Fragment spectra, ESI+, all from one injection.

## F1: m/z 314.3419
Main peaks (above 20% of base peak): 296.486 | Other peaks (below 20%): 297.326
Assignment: Best ion formula, uncertain: C20H44NO+. This scan alone may not settle the call. Elutes at 2533 s.

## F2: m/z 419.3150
Main peaks (above 20% of base peak): 127.098, 275.257 [C16H35O3+] | Other peaks (below 20%): 149.127, 293.287, 297.328, 402.423
Assignment: Tentatively Diisononyl phthalate, CC(C)CCCCCCOC(=O)c1ccccc1C(=O)OCCCCCCC(C)C or a related isomer (C26H42O4, [M+H]+). Likely class: Benzene and substituted derivatives. This scan alone may not settle the call. Elutes at 2537 s.
Ranked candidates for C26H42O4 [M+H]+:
  Diisononyl phthalate, CC(C)CCCCCCOC(=O)c1ccccc1C(=O)OCCCCCCC(C)C (58%)
  Octyl decyl phthalate, CCCCCCCCCCOC(=O)c1ccccc1C(=O)OCCCCCCCC (3%)
  Dinonyl phthalate, CCCCCCCCCOC(=O)c1ccccc1C(=O)OCCCCCCCCC (3%)
  none of these (36%)

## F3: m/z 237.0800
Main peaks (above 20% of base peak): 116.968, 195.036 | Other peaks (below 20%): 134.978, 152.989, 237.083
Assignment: Probably not a sample metabolite as such: calcium adduct ion, CaC8H21O3S+. Elutes at 2556 s.

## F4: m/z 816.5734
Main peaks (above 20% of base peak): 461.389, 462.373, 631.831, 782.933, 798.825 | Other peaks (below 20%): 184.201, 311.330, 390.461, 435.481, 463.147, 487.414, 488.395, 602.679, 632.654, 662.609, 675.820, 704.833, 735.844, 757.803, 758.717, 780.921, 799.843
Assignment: Best ion formula, uncertain: C44H83NO10P+. This scan alone may not settle the call. Much of the strong signal is not assigned to this ion. Elutes at 2561 s.

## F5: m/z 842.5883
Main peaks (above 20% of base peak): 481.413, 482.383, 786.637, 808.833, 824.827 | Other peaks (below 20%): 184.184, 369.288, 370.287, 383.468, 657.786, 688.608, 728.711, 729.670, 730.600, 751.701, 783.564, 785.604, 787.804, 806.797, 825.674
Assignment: Best ion formula, uncertain: C46H85NO10P+. This scan alone may not settle the call. Much of the strong signal is not assigned to this ion. Elutes at 2566 s.

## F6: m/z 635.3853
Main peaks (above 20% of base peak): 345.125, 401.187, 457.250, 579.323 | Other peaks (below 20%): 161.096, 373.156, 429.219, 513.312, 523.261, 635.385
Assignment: Losses from the precursor: C4H8 to 579.323. Ranked ion formulas (unconfirmed): C39H56O5P+ (score 0.17, explains 100%). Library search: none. Elutes at 2570 s.

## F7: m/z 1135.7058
Main peaks (above 20% of base peak): 264.269 [C18H34N+] | Other peaks (below 20%): 121.028 [C7H5O2+], 167.034 [C8H7O4+], 179.034, 197.045, 252.268 [C17H34N+], 256.263, 274.092 [C11H16NO7+], 282.279 [C18H36NO+], 292.103, 504.514 [C34H66NO+], 520.508
Assignment: Tentatively GM3 d18:1/16:0, CCCCCCCCCCCCCC=CC(O)C(COC1OC(CO)C(OC2OC(CO)C(O)C(OC3(C(=O)O)CC(O)C(NC(C)=O)C(C(O)C(O)CO)O3)C2O)C(O)C1O)NC(=O)CCCCCCCCCCCCCCC or a related isomer (C57H104N2O21, [M+H-H2O]+). Elutes at 2572 s.
Ranked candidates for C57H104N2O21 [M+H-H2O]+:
  GM3 d18:1/16:0, CCCCCCCCCCCCCC=CC(O)C(COC1OC(CO)C(OC2OC(CO)C(O)C(OC3(C(=O)O)CC(O)C(NC(C)=O)C(C(O)C(O)CO)O3)C2O)C(O)C1O)NC(=O)CCCCCCCCCCCCCCC (30%)
  none of these (70%)

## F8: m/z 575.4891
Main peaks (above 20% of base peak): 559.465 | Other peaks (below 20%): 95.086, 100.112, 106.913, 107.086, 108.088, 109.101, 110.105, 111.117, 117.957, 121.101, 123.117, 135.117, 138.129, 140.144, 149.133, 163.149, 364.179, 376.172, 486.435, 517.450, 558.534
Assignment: Best ion formula, uncertain: C34H63N4O3+. This scan alone may not settle the call. Much of the strong signal is not assigned to this ion. Elutes at 2574 s.

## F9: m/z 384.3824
Main peaks (above 20% of base peak): 310.310 [C20H40NO+], 323.330 [C22H43O+], 366.373 [C24H48NO+], 384.383 [precursor] | Other peaks (below 20%): 103.075 [C5H11O2+], 272.295, 354.372, 356.383
Assignment: Tentatively the lipid NAE 22:0 (C24H49NO2, [M+H]+). Elutes at 2576 s.

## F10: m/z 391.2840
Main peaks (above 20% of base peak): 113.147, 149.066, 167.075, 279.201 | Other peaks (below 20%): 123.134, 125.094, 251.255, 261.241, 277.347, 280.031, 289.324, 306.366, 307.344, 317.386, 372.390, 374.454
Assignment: Best ion formula, uncertain: C24H39O4+. Much of the strong signal is not assigned to this ion. Elutes at 2576 s.

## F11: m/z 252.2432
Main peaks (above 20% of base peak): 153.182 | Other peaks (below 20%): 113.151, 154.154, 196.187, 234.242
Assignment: Ion formula C15H30N3+; adduct and structure open. This scan alone may not settle the call. Much of the strong signal is not assigned to this ion. Elutes at 2577 s.

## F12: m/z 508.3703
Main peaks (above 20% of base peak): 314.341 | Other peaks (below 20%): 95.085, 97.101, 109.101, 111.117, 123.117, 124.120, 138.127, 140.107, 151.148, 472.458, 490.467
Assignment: Small ions: 138.127 C9H16N+, 123.117 C9H15+, 109.101 C8H13+. No formula scored well. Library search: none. Elutes at 2579 s.

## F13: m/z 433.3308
Main peaks (above 20% of base peak): 95.086 [C7H11+], 97.101 [C7H13+], 98.096, 98.984, 109.101 [C8H13+], 111.117 [C8H15+], 118.122, 121.101 [C9H13+], 123.117 [C9H15+], 137.132 [C10H17+], 149.023 [C8H5O3+], 315.344, 316.347, 376.351, 415.400, 416.390 | Other peaks (below 20%): 123.080 [C8H11O+], 153.091 [C9H13O2+], 163.148 [C12H19+], 167.107 [C10H15O2+], 181.121 [C11H17O2+], 208.953
Assignment: Best ion formula, uncertain: C27H45O4+. Elutes at 2582 s.

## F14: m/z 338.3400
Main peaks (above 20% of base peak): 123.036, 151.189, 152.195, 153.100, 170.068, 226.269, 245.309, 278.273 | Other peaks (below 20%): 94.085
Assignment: Best ion formula, uncertain: C22H44NO+. This scan alone may not settle the call. Much of the strong signal is not assigned to this ion. Elutes at 2588 s.

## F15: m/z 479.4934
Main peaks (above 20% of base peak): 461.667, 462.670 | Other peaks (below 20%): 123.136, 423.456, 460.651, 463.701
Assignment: Ion formula C31H63N2O+; adduct and structure open. This scan alone may not settle the call. Much of the strong signal is not assigned to this ion. Elutes at 2591 s.

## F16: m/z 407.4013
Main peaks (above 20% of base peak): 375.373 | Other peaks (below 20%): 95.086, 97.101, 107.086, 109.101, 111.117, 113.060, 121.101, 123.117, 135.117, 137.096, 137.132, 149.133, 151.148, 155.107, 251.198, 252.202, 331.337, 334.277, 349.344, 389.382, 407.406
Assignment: Small ions: 123.117 C9H15+, 109.101 C8H13+, 95.086 C7H11+. No formula scored well. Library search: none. Elutes at 2591 s.

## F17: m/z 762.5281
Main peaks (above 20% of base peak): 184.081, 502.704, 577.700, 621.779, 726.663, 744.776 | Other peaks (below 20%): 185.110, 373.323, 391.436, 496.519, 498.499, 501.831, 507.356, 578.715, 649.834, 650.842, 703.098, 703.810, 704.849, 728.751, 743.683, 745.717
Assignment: Ion formula C40H77NO10P+; adduct and structure open. This scan alone may not settle the call. Much of the strong signal is not assigned to this ion. Elutes at 2595 s.

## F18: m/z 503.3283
Main peaks (above 20% of base peak): 363.172 [C20H28O4P+], 391.203 [C22H32O4P+], 447.266 [C26H40O4P+] | Other peaks (below 20%): 251.198, 307.109 [C16H20O4P+], 335.141 [C18H24O4P+], 363.322, 364.326, 419.234 [C24H36O4P+], 503.325 [precursor]
Assignment: Tentatively bis(2,4-ditert-butylphenyl) ethyl phosphate, CCOP(=O)(Oc1ccc(C(C)(C)C)cc1C(C)(C)C)Oc1ccc(C(C)(C)C)cc1C(C)(C)C (C30H47O4P, [M+H]+). Likely class: Organic phosphoric acids and derivatives. Elutes at 2597 s.
Ranked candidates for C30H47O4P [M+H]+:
  bis(2,4-ditert-butylphenyl) ethyl phosphate, CCOP(=O)(Oc1ccc(C(C)(C)C)cc1C(C)(C)C)Oc1ccc(C(C)(C)C)cc1C(C)(C)C (64%)
  none of these (36%)

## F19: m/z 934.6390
Main peaks (above 20% of base peak): 693.443 [C38H63NO10+•], 731.648 [C54H83+], 749.527 [C46H71NO7+•] | Other peaks (below 20%): 527.466 [C32H63O5+], 583.554, 637.541, 639.648, 675.646 [C48H83O+], 748.168, 787.738, 805.035, 805.731, 843.839, 861.536, 899.850
Assignment: Best ion formula, uncertain: C56H88NO10+. This scan alone may not settle the call. Elutes at 2599 s.

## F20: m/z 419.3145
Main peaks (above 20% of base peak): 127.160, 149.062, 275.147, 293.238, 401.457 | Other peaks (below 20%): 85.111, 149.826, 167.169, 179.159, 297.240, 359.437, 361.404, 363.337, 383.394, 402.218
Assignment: Ion formula C26H43O4+; adduct and structure open. This scan alone may not settle the call. Much of the strong signal is not assigned to this ion. Elutes at 2603 s.

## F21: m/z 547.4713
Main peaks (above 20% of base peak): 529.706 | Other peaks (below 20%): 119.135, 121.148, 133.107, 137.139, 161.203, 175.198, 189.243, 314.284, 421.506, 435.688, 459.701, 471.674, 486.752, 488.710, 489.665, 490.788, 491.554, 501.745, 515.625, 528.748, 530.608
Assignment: Ion formula C35H63O4+; adduct and structure open. This scan alone may not settle the call. Much of the strong signal is not assigned to this ion. Elutes at 2607 s.

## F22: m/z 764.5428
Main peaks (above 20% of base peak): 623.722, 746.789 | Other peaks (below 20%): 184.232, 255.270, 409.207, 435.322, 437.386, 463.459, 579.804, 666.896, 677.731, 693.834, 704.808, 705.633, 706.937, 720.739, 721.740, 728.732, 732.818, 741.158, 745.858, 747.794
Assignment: Best ion formula, uncertain: C40H79NO10P+. Much of the strong signal is not assigned to this ion. Elutes at 2610 s.

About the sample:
Organism: Homo sapiens
Instrument: LTQ Orbitrap Velos
Preparation in this study: MPLEx chloroform/methanol extraction of cell monolayers; lipid (organic) phase analysed by LC-MS/MS on an LTQ Orbitrap Velos, positive mode, HSS T3 column.
Method: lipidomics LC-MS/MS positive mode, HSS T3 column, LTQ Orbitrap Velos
Treatment: mock infection
Material: primary human airway epithelial cells
Time: 48 h
Project: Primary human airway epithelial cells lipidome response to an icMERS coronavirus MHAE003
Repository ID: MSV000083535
